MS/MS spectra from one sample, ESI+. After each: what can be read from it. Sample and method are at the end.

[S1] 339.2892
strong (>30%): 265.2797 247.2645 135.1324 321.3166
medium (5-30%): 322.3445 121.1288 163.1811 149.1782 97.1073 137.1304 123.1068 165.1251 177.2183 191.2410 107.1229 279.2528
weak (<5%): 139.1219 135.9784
Ion formula C21H39O3+; adduct and structure open. This scan alone may not settle the call. Eluted at 46.8 min.

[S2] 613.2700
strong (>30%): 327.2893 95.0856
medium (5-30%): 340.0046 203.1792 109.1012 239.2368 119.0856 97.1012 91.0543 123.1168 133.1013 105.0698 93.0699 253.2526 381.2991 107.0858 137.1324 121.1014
Candidate ion formulas, none certain: C26H45O16+ (score 0.60, explains 94%). Top candidate: [M+H]+ of C26H44O16. Under C26H45O16+: fragments: 327.2893 C20H39O3+, 253.2526 C17H33O+, 239.2368 C16H31O+, 203.1792 C15H23+, 137.1324 C10H17+, 133.1013 C10H13+, 123.1168 C9H15+, 121.1014 C9H13+, 119.0856 C9H11+, 109.1012 C8H13+, 107.0858 C8H11+, 105.0698 C8H9+, 97.1012 C7H13+, 95.0856 C7H11+, 93.0699 C7H9+, 91.0543 C7H7+. Eluted at 46.5 min.

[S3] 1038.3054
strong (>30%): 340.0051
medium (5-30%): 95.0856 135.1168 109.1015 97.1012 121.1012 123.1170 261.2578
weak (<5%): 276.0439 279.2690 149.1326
Fragments with one fitting formula: 135.1168 C10H15+, 123.1170 C9H15+, 121.1012 C9H13+, 109.1015 C8H13+, 97.1012 C7H13+, 95.0856 C7H11+. Eluted at 47.3 min.

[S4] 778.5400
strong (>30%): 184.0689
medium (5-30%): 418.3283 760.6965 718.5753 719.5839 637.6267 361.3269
Ion formula probably C44H77NO8P+. Eluted at 47.3 min.

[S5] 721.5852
strong (>30%): 184.0754 [C12H10NO+]
medium (5-30%): 703.7217
weak (<5%): 661.6274
Ion formula probably C39H82N2O7P+. Eluted at 47.2 min.

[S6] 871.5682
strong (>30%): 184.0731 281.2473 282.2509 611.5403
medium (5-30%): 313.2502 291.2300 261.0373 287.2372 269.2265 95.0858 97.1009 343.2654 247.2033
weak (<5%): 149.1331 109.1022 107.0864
Fragments with one fitting formula: 97.1009 C7H13+, 95.0858 C7H11+. Eluted at 47.3 min.

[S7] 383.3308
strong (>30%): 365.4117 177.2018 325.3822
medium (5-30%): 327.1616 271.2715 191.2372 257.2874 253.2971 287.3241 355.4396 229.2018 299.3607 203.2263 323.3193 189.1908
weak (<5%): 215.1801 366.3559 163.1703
Ion formula C27H43O+; adduct and structure open. This scan alone may not settle the call. Much of the strong signal is not assigned to this ion. Eluted at 47.9 min.

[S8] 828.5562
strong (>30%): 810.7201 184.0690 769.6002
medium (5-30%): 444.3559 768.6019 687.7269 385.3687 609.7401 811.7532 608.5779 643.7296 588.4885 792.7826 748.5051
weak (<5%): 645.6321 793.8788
Ion formula probably C48H79NO8P+. Much of the strong signal is not assigned to this ion. Eluted at 47.0 min.

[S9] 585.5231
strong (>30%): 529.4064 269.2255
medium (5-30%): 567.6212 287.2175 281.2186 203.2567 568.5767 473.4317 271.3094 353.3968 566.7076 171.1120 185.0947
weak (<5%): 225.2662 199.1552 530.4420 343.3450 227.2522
Ion formula probably C39H69O3+. Much of the strong signal is not assigned to this ion. Eluted at 46.8 min.

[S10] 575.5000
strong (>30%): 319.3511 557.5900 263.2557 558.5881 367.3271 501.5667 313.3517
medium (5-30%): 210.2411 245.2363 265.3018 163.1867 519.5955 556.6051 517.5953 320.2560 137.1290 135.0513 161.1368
Ion formula C37H67O4+; adduct and structure open. This scan alone may not settle the call. Eluted at 47.7 min.

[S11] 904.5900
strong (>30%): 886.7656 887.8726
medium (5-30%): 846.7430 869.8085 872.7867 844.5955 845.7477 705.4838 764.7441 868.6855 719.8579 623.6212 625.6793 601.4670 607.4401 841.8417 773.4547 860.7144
Ion formula probably C47H87NO13P+. Much of the strong signal is not assigned to this ion. Eluted at 46.6 min.

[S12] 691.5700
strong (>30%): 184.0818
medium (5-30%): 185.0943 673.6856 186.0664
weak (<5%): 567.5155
Candidate ion formulas, none certain: C38H80N2O6P+ (score 0.10, explains 80%). Eluted at 47.3 min.

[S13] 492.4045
strong (>30%): 149.0234 [C8H5O3+]
medium (5-30%): 167.0342 [C8H7O4+] 98.0609 256.2997 [C17H38N+]
weak (<5%): 264.2724
Ion formula probably C30H54NO4+. Likely class: Benzene and substituted derivatives. Eluted at 46.8 min.
Structure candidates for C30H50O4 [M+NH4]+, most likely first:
- Diundecyl phthalate, CCCCCCCCCCCOC(=O)c1ccccc1C(=O)OCCCCCCCCCCC: 44%
- other: 56%

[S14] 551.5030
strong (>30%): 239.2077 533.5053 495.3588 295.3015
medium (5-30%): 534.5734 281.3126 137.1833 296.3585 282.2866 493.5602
Ion formula C35H67O4+; adduct and structure open. This scan alone may not settle the call. Eluted at 47.0 min.

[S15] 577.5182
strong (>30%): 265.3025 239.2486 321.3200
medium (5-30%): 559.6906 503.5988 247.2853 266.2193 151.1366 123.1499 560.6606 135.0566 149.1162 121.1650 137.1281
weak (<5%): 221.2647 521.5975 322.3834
Ion formula C37H69O4+; adduct and structure open. This scan alone may not settle the call. Eluted at 47.5 min.

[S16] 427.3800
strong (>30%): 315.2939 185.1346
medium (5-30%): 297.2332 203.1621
Ion formula C26H51O4+; adduct and structure open. This scan alone may not settle the call. Much of the strong signal is not assigned to this ion. Eluted at 46.5 min.

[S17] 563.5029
strong (>30%): 226.1804 95.0858 [C7H11+] 109.1014 [C8H13+] 121.1014 [C9H13+] 97.1014 [C7H13+]
medium (5-30%): 135.1170 [C10H15+] 208.1697 180.1747 123.1171 [C9H15+] 107.0857 [C8H11+] 163.1483 [C12H19+] 93.0702 [C7H9+] 111.1171 [C8H15+] 149.1326 [C11H17+] 563.5054 [C36H67O4+ precursor] 137.1325 [C10H17+] 451.2400 198.1851
Ion formula C36H67O4+; adduct and structure open. Eluted at 46.5 min.

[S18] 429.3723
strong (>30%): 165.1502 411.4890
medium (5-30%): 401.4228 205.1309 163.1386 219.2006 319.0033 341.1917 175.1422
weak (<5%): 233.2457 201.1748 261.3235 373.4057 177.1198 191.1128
Ion formula C29H49O2+; adduct and structure open. This scan alone may not settle the call. Much of the strong signal is not assigned to this ion. Eluted at 46.3 min.

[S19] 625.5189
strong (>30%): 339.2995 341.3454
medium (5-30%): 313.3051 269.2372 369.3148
Ion formula C41H69O4+; adduct and structure open. This scan alone may not settle the call. Much of the strong signal is not assigned to this ion. Eluted at 46.2 min.

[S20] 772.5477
strong (>30%): 502.4322 496.4281 754.6077 184.0757 [C12H10NO+]
medium (5-30%): 646.5879 740.7164 631.7328 755.6838 713.6039 459.1790 587.6772 714.6405 460.3372 388.3784 [C23H50NO3+] 361.3784
weak (<5%): 600.6896 729.6177 433.3423 [C24H50O4P+]
Tentatively the lipid PC 34:3;O (C42H78NO9P, [M+H]+). Eluted at 47.5 min.

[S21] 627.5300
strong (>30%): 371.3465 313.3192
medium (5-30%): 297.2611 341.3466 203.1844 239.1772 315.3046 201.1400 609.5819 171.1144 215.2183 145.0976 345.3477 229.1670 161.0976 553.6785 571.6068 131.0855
Ion formula C41H71O4+; adduct and structure open. This scan alone may not settle the call. Eluted at 47.5 min.

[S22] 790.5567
strong (>30%): 520.4502 [C29H63NO4P+] 605.6316
medium (5-30%): 772.6361 649.5908 758.6495 184.0495 705.6901 399.3539 773.7202
weak (<5%): 401.3848
Ion formula probably C42H81NO10P+. This scan alone may not settle the call. Eluted at 46.8 min.

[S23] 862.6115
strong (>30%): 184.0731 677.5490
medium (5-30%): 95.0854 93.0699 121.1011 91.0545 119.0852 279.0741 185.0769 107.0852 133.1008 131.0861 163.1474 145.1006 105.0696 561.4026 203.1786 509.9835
Fragments with one fitting formula: 131.0861 C10H11+, 121.1011 C9H13+, 95.0854 C7H11+, 93.0699 C7H9+, 91.0545 C7H7+. Eluted at 47.2 min.

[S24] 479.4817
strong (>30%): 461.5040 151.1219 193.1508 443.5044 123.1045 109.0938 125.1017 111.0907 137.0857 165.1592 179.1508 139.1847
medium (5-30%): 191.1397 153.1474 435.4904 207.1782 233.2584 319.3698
Neutral losses: HCl to 443.5044, CO2 to 435.4904. Eluted at 46.7 min.

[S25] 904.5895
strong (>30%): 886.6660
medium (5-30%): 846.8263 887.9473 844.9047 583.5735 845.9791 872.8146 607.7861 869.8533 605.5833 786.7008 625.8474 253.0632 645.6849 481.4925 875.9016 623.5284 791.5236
Ion formula probably C47H87NO13P+. Much of the strong signal is not assigned to this ion. Eluted at 47.5 min.

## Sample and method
Source: Mus musculus; MERS coronavirus
Mass spectrometer: LTQ Orbitrap Velos
Preparation in this study: MPLEx chloroform/methanol extraction of lung homogenate; lipid (organic) phase analysed by LC-MS/MS on an LTQ Orbitrap Velos, positive mode, HSS T3 column.
Treatment: icMERS-CoV MA1 infection, 5x10^4 pfu
Dose: 5x10^4 pfu
Material: lung
Time: day 2
Strain: C57BL/6J-hDPP4
Method: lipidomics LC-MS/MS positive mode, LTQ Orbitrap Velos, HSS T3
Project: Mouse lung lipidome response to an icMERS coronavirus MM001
